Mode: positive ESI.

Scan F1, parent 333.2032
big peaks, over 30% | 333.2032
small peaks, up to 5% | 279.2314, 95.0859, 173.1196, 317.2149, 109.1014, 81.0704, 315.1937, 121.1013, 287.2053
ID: Ion C18H30NaO4+, likely [M+Na]+ of C18H30O4; structure open. Observed at 4.6 min.

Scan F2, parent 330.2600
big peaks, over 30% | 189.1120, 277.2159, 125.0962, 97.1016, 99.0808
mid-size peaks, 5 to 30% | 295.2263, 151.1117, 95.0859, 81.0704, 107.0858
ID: Low-mass fragments fit 107.0858 C8H11+, 97.1016 C7H13+, 95.0859 C7H11+, 81.0704 C6H9+. Formula: undetermined. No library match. Observed at 4.7 min.

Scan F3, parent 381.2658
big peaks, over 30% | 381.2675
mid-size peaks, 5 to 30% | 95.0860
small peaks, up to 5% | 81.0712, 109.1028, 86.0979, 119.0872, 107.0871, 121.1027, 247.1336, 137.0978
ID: Low-mass fragments fit 95.0860 C7H11+. Formula: undetermined. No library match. Observed at 4.7 min.

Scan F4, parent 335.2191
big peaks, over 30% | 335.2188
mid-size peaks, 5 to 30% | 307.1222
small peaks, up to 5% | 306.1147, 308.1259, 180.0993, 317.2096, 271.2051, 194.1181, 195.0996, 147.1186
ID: Ion formula C18H32NaO4+; adduct and structure open. A better scan would help confirm this. Observed at 4.8 min.

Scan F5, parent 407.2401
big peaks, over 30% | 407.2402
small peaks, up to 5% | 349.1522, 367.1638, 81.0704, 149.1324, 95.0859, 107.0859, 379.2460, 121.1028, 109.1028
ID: Precursor loses CO to 379.2460. Low-mass fragments fit 149.1324 C11H17+, 107.0859 C8H11+, 95.0859 C7H11+, 81.0704 C6H9+. Formula: undetermined. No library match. Observed at 4.8 min.

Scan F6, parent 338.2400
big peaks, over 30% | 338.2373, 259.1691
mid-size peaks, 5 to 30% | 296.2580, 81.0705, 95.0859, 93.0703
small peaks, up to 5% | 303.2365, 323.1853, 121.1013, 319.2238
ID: Low-mass fragments fit 95.0859 C7H11+, 93.0703 C7H9+, 81.0705 C6H9+. Formula: undetermined. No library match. Observed at 4.9 min.

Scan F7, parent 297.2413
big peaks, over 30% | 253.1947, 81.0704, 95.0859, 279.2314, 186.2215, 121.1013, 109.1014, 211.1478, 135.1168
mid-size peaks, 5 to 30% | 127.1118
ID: Tentative composition C18H33O3+. A better scan would help confirm this. Observed at 5.0 min.
Peak assignments: 81.0704 = C6H9+; 95.0859 = C7H11+; 109.1014 = C8H13+; 127.1118 = C8H15O+; 279.2314 = C18H31O2+ (loss of H2O)

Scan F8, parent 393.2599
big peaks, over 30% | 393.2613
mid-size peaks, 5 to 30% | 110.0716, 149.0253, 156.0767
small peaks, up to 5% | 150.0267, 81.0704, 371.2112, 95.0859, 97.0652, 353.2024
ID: Tentative composition C21H38NaO5+. A better scan would help confirm this. Observed at 5.0 min.

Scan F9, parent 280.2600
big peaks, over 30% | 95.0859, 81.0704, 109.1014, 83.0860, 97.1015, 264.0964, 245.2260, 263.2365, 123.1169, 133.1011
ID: Formula: undetermined. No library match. Observed at 5.0 min.

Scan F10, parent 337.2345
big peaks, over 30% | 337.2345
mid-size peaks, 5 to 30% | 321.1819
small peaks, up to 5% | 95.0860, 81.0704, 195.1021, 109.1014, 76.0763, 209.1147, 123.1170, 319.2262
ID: Ion formula C18H34NaO4+; adduct and structure open. Observed at 5.0 min.
Peak assignments: 81.0704 = C6H9+; 95.0860 = C7H11+; 109.1014 = C8H13+; 123.1170 = C9H15+; 209.1147 = C10H18NaO3+; 319.2262 = C18H32NaO3+ (loss of H2O); 337.2345 = C18H34NaO4+ (precursor)

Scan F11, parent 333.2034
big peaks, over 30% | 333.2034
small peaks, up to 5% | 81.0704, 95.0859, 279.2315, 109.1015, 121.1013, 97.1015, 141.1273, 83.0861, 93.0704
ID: Ion C18H30NaO4+, likely [M+Na]+ of C18H30O4; structure open. Observed at 5.1 min.
Peak assignments: 81.0704 = C6H9+; 83.0861 = C6H11+; 93.0704 = C7H9+; 95.0859 = C7H11+; 97.1015 = C7H13+; 109.1015 = C8H13+; 141.1273 = C9H17O+; 333.2034 = C18H30NaO4+ (precursor)

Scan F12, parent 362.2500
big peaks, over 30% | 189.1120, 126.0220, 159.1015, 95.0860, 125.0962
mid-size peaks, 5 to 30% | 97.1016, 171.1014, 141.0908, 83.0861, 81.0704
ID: Low-mass fragments fit 97.1016 C7H13+, 95.0860 C7H11+, 83.0861 C6H11+, 81.0704 C6H9+. Formula: undetermined. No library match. Observed at 5.1 min.

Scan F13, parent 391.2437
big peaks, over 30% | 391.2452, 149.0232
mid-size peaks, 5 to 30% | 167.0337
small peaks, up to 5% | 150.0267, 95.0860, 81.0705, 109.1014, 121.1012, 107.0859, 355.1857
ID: Tentative composition C21H36NaO5+. Observed at 5.1 min.
Peak assignments: 81.0705 = C6H9+; 95.0860 = C7H11+; 149.0232 = C8H5O3+; 167.0337 = C8H7O4+; 391.2452 = C21H36NaO5+ (precursor)

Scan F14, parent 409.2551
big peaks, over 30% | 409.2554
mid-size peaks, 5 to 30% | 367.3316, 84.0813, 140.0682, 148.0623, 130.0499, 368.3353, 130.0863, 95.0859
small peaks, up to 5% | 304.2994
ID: Low-mass fragments fit 130.0499 C5H8NO3+, 95.0859 C7H11+, 84.0813 C5H10N+. Formula: undetermined. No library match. Observed at 5.1 min.

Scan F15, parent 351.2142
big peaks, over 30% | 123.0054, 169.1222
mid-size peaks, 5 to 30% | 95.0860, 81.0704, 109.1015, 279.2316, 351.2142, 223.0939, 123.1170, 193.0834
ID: Ion C18H32NaO5+, likely [M+Na]+ of C18H32O5; structure open. This ion alone may not settle the call. Observed at 5.2 min.
Peak assignments: 81.0704 = C6H9+; 95.0860 = C7H11+; 109.1015 = C8H13+; 123.0054 = C4H4NaO3+; 123.1170 = C9H15+; 169.1222 = C10H17O2+; 193.0834 = C9H14NaO3+; 223.0939 = C10H16NaO4+; 351.2142 = C18H32NaO5+ (precursor)

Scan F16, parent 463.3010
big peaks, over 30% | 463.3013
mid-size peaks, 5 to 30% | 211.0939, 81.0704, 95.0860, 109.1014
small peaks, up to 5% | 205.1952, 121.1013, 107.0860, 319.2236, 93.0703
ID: Low-mass fragments fit 109.1014 C8H13+, 107.0860 C8H11+, 95.0860 C7H11+, 93.0703 C7H9+, 81.0704 C6H9+. Tentative formulas, best first: C22H43N2O8+ (score 0.15, explains 97%). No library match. Observed at 5.4 min.

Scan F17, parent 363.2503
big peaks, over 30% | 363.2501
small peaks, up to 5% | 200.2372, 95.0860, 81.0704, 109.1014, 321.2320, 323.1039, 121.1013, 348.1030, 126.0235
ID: Low-mass fragments fit 109.1014 C8H13+, 95.0860 C7H11+, 81.0704 C6H9+. Formula: undetermined. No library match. Observed at 5.4 min.

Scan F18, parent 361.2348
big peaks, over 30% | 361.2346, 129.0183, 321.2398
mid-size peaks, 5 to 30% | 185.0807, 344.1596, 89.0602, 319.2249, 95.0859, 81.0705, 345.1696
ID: Tentative composition C20H34NaO4+. A better scan would help confirm this. Observed at 5.5 min.
Peak assignments: 81.0705 = C6H9+; 95.0859 = C7H11+; 129.0183 = C5H5O4+; 185.0807 = C9H13O4+; 319.2249 = C18H32NaO3+ (loss of C2H2O); 361.2346 = C20H34NaO4+ (precursor)

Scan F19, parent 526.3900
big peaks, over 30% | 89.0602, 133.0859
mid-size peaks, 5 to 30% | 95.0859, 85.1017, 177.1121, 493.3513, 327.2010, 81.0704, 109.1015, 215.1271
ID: Ion C26H56NO9+, likely [M+NH4]+ of C26H52O9; structure open. Likely class: Carboxylic acids and derivatives. Observed at 5.5 min.
Structure candidates for C26H52O9 [M+NH4]+, most likely first: 14% CCCCCCCCCCCOCCOCCOCCOCCOCCOCCOCCOC=O (in silico); 86% other
Peak assignments: 81.0704 = C6H9+; 85.1017 = C6H13+; 89.0602 = C4H9O2+; 95.0859 = C7H11+; 109.1015 = C8H13+; 177.1121 = C8H17O4+; 215.1271 = C11H19O4+; 327.2010 = C14H31O8+

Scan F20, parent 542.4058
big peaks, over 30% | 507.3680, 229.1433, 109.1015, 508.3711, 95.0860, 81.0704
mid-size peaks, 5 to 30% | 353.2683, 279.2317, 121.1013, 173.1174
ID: Tentative composition C30H56NO7+. Observed at 5.6 min.
Peak assignments: 81.0704 = C6H9+; 95.0860 = C7H11+; 109.1015 = C8H13+; 173.1174 = C9H17O3+; 229.1433 = C12H21O4+; 279.2317 = C18H31O2+; 353.2683 = C21H37O4+; 507.3680 = C30H51O6+ (loss of H2O + NH3)

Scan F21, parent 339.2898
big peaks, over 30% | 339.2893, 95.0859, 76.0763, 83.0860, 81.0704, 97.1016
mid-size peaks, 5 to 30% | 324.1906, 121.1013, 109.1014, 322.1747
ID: Ion C21H39O3+, likely [M+H-H2O]+ of C21H40O4; structure open. Likely class: Glycerolipids. Observed at 5.7 min.
Peak assignments: 81.0704 = C6H9+; 83.0860 = C6H11+; 95.0859 = C7H11+; 97.1016 = C7H13+; 109.1014 = C8H13+; 339.2893 = C21H39O3+ (precursor)

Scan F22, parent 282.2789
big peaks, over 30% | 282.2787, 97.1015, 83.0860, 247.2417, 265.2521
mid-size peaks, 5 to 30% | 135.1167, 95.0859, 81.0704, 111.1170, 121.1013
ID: Tentatively the lipid FA 18:1 amide (C18H35NO, [M+H]+). Observed at 5.7 min.
Peak assignments: 81.0704 = C6H9+; 83.0860 = C6H11+; 95.0859 = C7H11+; 97.1015 = C7H13+; 111.1170 = C8H15+; 247.2417 = C18H31+ (loss of H2O + NH3); 265.2521 = C18H33O+ (loss of NH3); 282.2787 = C18H36NO+ (precursor)

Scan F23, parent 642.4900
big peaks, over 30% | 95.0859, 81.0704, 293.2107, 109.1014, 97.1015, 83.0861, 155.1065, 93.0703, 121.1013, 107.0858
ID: Tentative composition C36H68NO8+. Observed at 5.7 min.
Peak assignments: 81.0704 = C6H9+; 83.0861 = C6H11+; 93.0703 = C7H9+; 95.0859 = C7H11+; 97.1015 = C7H13+; 107.0858 = C8H11+; 109.1014 = C8H13+; 155.1065 = C9H15O2+; 293.2107 = C18H29O3+

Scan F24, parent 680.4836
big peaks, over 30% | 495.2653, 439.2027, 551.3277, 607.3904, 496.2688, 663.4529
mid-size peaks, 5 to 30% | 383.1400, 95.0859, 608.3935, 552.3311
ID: Tentatively Tris(2,4-di-tert-butylphenyl)phosphate, CC(C)(C)c1ccc(OP(=O)(Oc2ccc(C(C)(C)C)cc2C(C)(C)C)Oc2ccc(C(C)(C)C)cc2C(C)(C)C)c(C(C)(C)C)c1 (C42H63O4P, [M+NH4]+). A better scan would help confirm this. Observed at 5.8 min.
Structure candidates for C42H63O4P [M+NH4]+, most likely first: 62% Tris(2,4-di-tert-butylphenyl)phosphate, CC(C)(C)c1ccc(OP(=O)(Oc2ccc(C(C)(C)C)cc2C(C)(C)C)Oc2ccc(C(C)(C)C)cc2C(C)(C)C)c(C(C)(C)C)c1; 38% other
Peak assignments: 95.0859 = C7H11+; 383.1400 = C22H24O4P+; 439.2027 = C26H32O4P+; 495.2653 = C30H40O4P+; 551.3277 = C34H48O4P+; 607.3904 = C38H56O4P+ (loss of C4H11N); 663.4529 = C42H64O4P+ (loss of NH3)

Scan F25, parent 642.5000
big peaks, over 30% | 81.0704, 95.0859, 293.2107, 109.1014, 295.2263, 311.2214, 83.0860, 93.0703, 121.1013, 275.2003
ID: Low-mass fragments fit 109.1014 C8H13+, 95.0859 C7H11+, 93.0703 C7H9+, 83.0860 C6H11+, 81.0704 C6H9+. Formula: undetermined. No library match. Observed at 5.8 min.

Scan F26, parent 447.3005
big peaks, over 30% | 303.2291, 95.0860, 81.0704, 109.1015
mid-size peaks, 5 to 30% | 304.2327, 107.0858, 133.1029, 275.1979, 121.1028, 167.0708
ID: Low-mass fragments fit 109.1015 C8H13+, 107.0858 C8H11+, 95.0860 C7H11+, 81.0704 C6H9+. Formula: undetermined. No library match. Observed at 5.8 min.

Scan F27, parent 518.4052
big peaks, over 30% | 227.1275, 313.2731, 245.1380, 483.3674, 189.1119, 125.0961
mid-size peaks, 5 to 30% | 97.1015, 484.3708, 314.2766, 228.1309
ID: Tentative composition C28H56NO7+. Observed at 5.8 min.
Peak assignments: 97.1015 = C7H13+; 125.0961 = C8H13O+; 189.1119 = C9H17O4+; 227.1275 = C12H19O4+; 245.1380 = C12H21O5+; 313.2731 = C19H37O3+; 483.3674 = C28H51O6+ (loss of H2O + NH3)

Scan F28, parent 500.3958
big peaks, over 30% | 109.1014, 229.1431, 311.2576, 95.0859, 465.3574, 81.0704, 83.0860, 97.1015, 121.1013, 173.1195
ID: Tentative composition C28H54NO6+. Observed at 5.8 min.
Peak assignments: 81.0704 = C6H9+; 83.0860 = C6H11+; 95.0859 = C7H11+; 97.1015 = C7H13+; 109.1014 = C8H13+; 173.1195 = C12H15N+•; 229.1431 = C12H21O4+; 311.2576 = C19H35O3+; 465.3574 = C28H49O5+ (loss of H2O + NH3)

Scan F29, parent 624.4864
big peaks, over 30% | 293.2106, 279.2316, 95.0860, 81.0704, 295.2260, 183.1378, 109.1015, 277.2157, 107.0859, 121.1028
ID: Low-mass fragments fit 109.1015 C8H13+, 107.0859 C8H11+, 95.0860 C7H11+, 81.0704 C6H9+. Formula: undetermined. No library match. Observed at 5.8 min.

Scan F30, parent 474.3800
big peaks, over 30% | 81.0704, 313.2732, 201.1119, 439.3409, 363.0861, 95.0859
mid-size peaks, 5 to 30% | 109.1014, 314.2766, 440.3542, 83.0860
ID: Tentative composition C26H52NO6+. Observed at 5.8 min.
Peak assignments: 81.0704 = C6H9+; 83.0860 = C6H11+; 95.0859 = C7H11+; 109.1014 = C8H13+; 201.1119 = C10H17O4+; 313.2732 = C19H37O3+; 439.3409 = C26H47O5+ (loss of H2O + NH3)

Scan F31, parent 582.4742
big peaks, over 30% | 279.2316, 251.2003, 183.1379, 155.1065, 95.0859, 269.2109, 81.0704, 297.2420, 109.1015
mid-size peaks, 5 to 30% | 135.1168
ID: Tentative formulas, best first: C34H64NO6+ (score 0.64, explains 88%). The first would be C34H60O6 as [M+NH4]+. Under C34H64NO6+: fragments: 297.2420 C18H33O3+, 279.2316 C18H31O2+, 269.2109 C16H29O3+, 251.2003 C16H27O2+, 183.1379 C11H19O2+, 155.1065 C9H15O2+, 109.1015 C8H13+, 95.0859 C7H11+, 81.0704 C6H9+. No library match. Observed at 5.9 min.

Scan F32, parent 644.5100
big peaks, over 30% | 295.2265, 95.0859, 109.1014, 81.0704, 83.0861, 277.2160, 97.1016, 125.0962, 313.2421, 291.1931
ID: Low-mass fragments fit 109.1014 C8H13+, 97.1016 C7H13+, 95.0859 C7H11+, 83.0861 C6H11+, 81.0704 C6H9+. Formula: undetermined. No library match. Observed at 5.9 min.

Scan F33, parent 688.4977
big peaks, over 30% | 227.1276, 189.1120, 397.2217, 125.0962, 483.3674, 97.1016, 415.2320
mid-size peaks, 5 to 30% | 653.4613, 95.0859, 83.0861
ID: Tentative composition C37H70NO10+. Observed at 5.9 min.
Peak assignments: 83.0861 = C6H11+; 95.0859 = C7H11+; 97.1016 = C7H13+; 125.0962 = C8H13O+; 189.1120 = C9H17O4+; 227.1276 = C12H19O4+; 415.2320 = C21H35O8+; 483.3674 = C28H51O6+; 653.4613 = C37H65O9+ (loss of H2O + NH3)

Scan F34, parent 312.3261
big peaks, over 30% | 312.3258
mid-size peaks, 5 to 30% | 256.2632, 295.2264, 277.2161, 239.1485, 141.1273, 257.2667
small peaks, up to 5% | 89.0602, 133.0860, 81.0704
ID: Tentative composition C20H42NO+. Observed at 5.9 min.
Structure candidates for C20H41NO [M+H]+, most likely first: 6% Palmitamide, N-isobutyl-, CCCCCCCCCCCCCCCC(=O)NCC(C)C; 4% N-tert-butylhexadecanamide, CCCCCCCCCCCCCCCC(=O)NC(C)(C)C; 3% N-butylhexadecanamide, CCCCCCCCCCCCCCCC(=O)NCCCC; 87% other
Peak assignments: 81.0704 = C6H9+; 141.1273 = C9H17O+; 256.2632 = C16H34NO+ (loss of C4H8); 312.3258 = C20H42NO+ (precursor)

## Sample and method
Study organism: Homo sapiens
Mass spectrometer: Q Exactive
Preparation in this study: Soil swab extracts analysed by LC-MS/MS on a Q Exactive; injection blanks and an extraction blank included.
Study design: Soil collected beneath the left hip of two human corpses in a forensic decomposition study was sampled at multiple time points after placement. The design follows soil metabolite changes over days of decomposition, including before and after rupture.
Health: post rupture
Material: soil beneath corpse left hip
Time: 14 days since placement
Setting: pine forest
Treatment: corpse decomposition
Project: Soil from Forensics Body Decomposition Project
Keywords: Corpse, Swab, Decomposition
